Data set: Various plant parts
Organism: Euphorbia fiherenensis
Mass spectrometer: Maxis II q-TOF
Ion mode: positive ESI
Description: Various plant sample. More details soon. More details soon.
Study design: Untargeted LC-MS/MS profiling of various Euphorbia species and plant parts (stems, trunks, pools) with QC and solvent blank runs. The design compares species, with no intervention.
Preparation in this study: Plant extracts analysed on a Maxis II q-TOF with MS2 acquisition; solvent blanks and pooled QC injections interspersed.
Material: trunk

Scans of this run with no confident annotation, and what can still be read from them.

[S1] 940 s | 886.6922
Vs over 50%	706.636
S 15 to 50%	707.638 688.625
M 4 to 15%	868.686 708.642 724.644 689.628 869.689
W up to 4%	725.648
Likely the lipid HexCer 44:2;O5 (C50H95NO11, [M+H]+). A better scan would help confirm this.
Fragment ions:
- 868.686 C50H94NO10+ (H2O lost)
- 724.644 C44H86NO6+ (C6H10O5 lost)
- 706.636 C44H84NO5+ (C6H12O6 lost)
- 688.625 C44H82NO4+ (C6H14O7 lost)

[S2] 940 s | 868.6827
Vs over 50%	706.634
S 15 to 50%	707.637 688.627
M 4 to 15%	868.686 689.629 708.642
Best ion formula, uncertain: C50H94NO10+. Another ion of the same compound would help confirm this.
Fragment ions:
- 868.686 precursor
- 706.634 C44H84NO5+ (C6H10O5 lost)
- 688.627 C44H82NO4+ (C6H12O6 lost)

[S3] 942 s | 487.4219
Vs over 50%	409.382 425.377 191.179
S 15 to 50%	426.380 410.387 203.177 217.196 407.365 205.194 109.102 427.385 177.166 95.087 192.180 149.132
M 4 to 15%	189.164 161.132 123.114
Low-mass fragments fit 109.102 C8H13+. Candidate ion formulas, none certain: C26H55N4O4+ (score 0.17, explains 84%); C31H55N2O2+ (score 0.09, explains 73%). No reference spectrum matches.

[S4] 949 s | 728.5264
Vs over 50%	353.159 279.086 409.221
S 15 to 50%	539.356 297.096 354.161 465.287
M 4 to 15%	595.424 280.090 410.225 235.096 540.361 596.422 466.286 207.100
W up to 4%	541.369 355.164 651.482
Candidate ion formulas, none certain: C40H75NO8P+ (score 0.17, explains 100%); C47H70NO5+ (score 0.11, explains 100%). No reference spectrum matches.

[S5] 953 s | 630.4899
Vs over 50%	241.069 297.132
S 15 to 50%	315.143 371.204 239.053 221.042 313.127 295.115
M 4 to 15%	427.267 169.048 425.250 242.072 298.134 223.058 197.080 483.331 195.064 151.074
Best ion formula, uncertain: C35H68NO8+.
Fragment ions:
- 315.143 C15H23O7+
- 313.127 C15H21O7+
- 297.132 C15H21O6+
- 295.115 C15H19O6+
- 241.069 C11H13O6+
- 239.053 C11H11O6+
- 223.058 C11H11O5+
- 221.042 C11H9O5+
- 197.080 C10H13O4+
- 195.064 C10H11O4+
- 169.048 C8H9O4+
- 151.074 C9H11O2+

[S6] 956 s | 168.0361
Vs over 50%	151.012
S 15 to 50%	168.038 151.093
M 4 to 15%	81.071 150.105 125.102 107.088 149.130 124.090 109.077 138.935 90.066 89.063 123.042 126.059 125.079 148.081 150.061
Formula: undetermined. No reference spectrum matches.

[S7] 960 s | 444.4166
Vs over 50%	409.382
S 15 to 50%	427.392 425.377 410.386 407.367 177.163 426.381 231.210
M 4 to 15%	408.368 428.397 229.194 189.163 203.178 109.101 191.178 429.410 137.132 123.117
Likely formula C30H50O ([M+NH4]+, ion C30H54NO+).
Fragment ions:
- 427.392 C30H51O+ (NH3 lost)
- 409.382 C30H49+ (H2O + NH3 lost)
- 231.210 C17H27+
- 229.194 C17H25+
- 203.178 C15H23+
- 191.178 C14H23+
- 189.163 C14H21+
- 177.163 C13H21+
- 137.132 C10H17+
- 123.117 C9H15+
- 109.101 C8H13+

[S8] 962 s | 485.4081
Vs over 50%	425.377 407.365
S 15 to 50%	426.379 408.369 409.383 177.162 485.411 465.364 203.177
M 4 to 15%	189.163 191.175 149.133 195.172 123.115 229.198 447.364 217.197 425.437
Low-mass fragments fit 149.133 C11H17+. Formula: undetermined. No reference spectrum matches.

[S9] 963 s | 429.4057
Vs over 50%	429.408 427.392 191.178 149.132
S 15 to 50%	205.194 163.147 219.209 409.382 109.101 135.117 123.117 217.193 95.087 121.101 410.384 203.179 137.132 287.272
Low-mass fragments fit 95.087 C7H11+. Candidate ion formulas, none certain: C25H53N2O3+ (score 0.49, explains 100%); C30H53O+ (score 0.21, explains 96%). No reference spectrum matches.

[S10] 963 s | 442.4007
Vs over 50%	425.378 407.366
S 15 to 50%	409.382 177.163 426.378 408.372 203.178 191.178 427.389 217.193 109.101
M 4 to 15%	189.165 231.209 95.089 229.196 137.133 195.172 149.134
Best ion formula, uncertain: C30H52NO+. Another ion of the same compound would help confirm this.
Fragment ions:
- 425.378 C30H49O+ (NH3 lost)
- 407.366 C30H47+ (H2O + NH3 lost)
- 231.209 C17H27+
- 229.196 C17H25+
- 217.193 C16H25+
- 203.178 C15H23+
- 195.172 C13H23O+
- 191.178 C14H23+
- 189.165 C14H21+
- 177.163 C13H21+
- 149.134 C11H17+
- 137.133 C10H17+
- 109.101 C8H13+

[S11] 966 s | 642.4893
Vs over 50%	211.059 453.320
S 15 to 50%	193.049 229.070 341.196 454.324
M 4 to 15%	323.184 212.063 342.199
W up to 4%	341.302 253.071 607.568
Likely formula C36H64O8 ([M+NH4]+, ion C36H68NO8+).
Fragment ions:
- 453.320 C26H45O6+ (C10H23NO2 lost)
- 341.196 C18H29O6+
- 323.184 C18H27O5+
- 229.070 C10H13O6+
- 211.059 C10H11O5+
- 193.049 C10H9O4+

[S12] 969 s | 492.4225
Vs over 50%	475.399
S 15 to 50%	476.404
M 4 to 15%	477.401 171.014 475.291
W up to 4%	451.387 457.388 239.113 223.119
Precursor loses NH3 to 475.399. Candidate ion formulas, none certain: C27H58NO6+ (score 0.72, explains 71%); C31H58NOS+ (score 0.12, explains 73%). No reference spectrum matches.

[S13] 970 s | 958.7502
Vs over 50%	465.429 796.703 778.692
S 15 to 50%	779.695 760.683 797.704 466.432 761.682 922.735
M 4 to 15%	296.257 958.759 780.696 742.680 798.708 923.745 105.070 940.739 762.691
Precursor loses 2 H2O to 922.735, C6H10O5 to 796.703, C6H12O6 to 778.692. Formula: undetermined. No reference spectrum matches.

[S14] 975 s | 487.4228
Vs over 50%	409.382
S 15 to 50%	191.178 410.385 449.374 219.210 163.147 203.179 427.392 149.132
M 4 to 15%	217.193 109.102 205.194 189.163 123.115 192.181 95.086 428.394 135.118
Low-mass fragments fit 135.118 C10H15+, 109.102 C8H13+. Candidate ion formulas, none certain: C31H55N2O2+ (score 0.23, explains 87%). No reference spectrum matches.

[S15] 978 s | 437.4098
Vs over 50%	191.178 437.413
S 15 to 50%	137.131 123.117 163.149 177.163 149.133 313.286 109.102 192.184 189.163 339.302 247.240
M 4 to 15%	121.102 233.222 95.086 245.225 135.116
Low-mass fragments fit 163.149 C12H19+, 149.133 C11H17+, 121.102 C9H13+, 109.102 C8H13+, 95.086 C7H11+. Candidate ion formulas, none certain: C27H53N2O2+ (score 0.39, explains 92%); C32H53+ (score 0.12, explains 88%). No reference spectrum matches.

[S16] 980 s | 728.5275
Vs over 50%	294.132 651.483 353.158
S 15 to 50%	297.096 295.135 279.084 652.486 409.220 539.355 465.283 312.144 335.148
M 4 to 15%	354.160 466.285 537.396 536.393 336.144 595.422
Candidate ion formulas, none certain: C40H75NO8P+ (score 0.11, explains 100%). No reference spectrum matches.

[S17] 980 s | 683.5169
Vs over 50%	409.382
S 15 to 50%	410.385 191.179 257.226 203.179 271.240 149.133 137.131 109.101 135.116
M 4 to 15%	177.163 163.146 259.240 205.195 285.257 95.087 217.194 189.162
Low-mass fragments fit 149.133 C11H17+, 95.087 C7H11+. Candidate ion formulas, none certain: C50H67O+ (score 0.09, explains 100%). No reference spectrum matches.

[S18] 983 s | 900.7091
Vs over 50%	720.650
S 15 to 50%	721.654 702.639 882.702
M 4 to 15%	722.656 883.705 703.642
Precursor loses H2O to 882.702, C6H12O6 to 720.650. Formula: undetermined. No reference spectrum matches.

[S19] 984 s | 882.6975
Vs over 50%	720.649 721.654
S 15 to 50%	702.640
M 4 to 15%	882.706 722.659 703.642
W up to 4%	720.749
Precursor loses C6H10O5 to 720.649, C6H12O6 to 702.640. Formula: undetermined. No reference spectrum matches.

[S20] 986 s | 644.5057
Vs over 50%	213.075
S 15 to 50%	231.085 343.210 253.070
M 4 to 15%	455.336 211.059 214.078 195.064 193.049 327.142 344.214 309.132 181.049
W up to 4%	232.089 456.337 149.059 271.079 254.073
Likely formula C36H66O8 ([M+NH4]+, ion C36H70NO8+).
Fragment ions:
- 455.336 C26H47O6+ (C10H23NO2 lost)
- 343.210 C18H31O6+
- 327.142 C16H23O7+
- 309.132 C16H21O6+
- 253.070 C12H13O6+
- 231.085 C10H15O6+
- 213.075 C10H13O5+
- 211.059 C10H11O5+
- 195.064 C10H11O4+
- 193.049 C10H9O4+
- 181.049 C9H9O4+

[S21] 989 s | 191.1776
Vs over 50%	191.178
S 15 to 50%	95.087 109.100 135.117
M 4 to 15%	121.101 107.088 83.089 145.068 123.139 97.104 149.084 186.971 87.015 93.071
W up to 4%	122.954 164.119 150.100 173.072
Best ion formula, uncertain: C14H23+. May be an in-source fragment.
Fragment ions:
- 191.178 precursor
- 135.117 C10H15+ (C4H8 lost)
- 121.101 C9H13+ (C5H10 lost)
- 109.100 C8H13+ (C6H10 lost)
- 95.087 C7H11+ (C7H12 lost)
- 93.071 C7H9+ (C7H14 lost)

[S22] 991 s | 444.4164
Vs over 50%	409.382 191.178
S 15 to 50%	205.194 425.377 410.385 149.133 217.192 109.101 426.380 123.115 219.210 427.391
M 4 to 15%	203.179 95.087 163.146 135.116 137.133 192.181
Likely formula C30H50O ([M+NH4]+, ion C30H54NO+).
Fragment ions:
- 427.391 C30H51O+ (NH3 lost)
- 409.382 C30H49+ (H2O + NH3 lost)
- 219.210 C16H27+
- 205.194 C15H25+
- 203.179 C15H23+
- 191.178 C14H23+
- 163.146 C12H19+
- 149.133 C11H17+
- 137.133 C10H17+
- 135.116 C10H15+
- 123.115 C9H15+
- 109.101 C8H13+
- 95.087 C7H11+
Possible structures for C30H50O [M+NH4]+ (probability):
- beta-amyrin, CC1(C)CCC2(C)CCC3(C)C(=CCC4C5(C)CCC(O)C(C)(C)C5CCC43C)C2C1 (22%)
- CC(C)C1=C2CCC3(C)C(CCC4C5(C)CCC(O)C(C)(C)C5CCC43C)C2(C)CC1 (4%)
- other (74%)

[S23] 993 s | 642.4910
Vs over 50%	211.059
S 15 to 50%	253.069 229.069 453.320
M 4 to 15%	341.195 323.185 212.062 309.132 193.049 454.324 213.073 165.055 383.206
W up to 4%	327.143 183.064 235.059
Likely formula C36H64O8 ([M+NH4]+, ion C36H68NO8+).
Fragment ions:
- 453.320 C26H45O6+ (C10H23NO2 lost)
- 341.195 C18H29O6+
- 323.185 C18H27O5+
- 309.132 C16H21O6+
- 253.069 C12H13O6+
- 229.069 C10H13O6+
- 213.073 C10H13O5+
- 211.059 C10H11O5+
- 193.049 C10H9O4+
- 165.055 C9H9O3+

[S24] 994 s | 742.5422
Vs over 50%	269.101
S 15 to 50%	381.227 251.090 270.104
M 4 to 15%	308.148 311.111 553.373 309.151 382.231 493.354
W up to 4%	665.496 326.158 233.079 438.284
Best ion formula, uncertain: C41H77NO8P+. A better scan would help confirm this.

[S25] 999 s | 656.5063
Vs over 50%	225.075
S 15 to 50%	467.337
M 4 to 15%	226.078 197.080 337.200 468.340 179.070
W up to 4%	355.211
Likely formula C37H66O8 ([M+NH4]+, ion C37H70NO8+). A better scan would help confirm this.
Fragment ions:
- 467.337 C27H47O6+ (C10H23NO2 lost)
- 337.200 C19H29O5+
- 225.075 C11H13O5+
- 197.080 C10H13O4+
- 179.070 C10H11O3+
